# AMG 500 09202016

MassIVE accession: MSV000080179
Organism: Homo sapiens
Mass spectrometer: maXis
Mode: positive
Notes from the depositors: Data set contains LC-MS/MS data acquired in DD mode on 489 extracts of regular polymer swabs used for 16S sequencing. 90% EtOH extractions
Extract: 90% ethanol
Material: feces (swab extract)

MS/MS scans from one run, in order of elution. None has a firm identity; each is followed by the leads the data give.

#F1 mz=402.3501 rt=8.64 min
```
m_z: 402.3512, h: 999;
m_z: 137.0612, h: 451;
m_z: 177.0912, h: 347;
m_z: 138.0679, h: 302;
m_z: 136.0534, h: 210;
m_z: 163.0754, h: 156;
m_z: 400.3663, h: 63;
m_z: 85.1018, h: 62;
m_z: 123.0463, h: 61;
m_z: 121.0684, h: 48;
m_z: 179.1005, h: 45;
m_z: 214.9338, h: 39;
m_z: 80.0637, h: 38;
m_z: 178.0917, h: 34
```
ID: Low-mass fragments fit 85.1018 C6H13+.

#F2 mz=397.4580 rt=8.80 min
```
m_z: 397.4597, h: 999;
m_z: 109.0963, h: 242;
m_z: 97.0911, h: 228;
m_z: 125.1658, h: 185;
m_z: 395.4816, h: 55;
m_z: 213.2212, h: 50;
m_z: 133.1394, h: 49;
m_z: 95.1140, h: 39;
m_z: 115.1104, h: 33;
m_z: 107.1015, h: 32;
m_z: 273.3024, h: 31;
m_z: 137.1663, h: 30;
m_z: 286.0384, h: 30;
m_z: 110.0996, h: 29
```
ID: No annotation.

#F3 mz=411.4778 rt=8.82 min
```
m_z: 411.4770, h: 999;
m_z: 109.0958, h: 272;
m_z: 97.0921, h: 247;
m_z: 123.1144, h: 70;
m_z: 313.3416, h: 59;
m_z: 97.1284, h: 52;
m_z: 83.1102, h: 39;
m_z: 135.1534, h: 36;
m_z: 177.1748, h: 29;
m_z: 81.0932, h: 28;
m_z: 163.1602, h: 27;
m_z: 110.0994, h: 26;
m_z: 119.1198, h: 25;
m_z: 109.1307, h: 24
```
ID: Unknown.
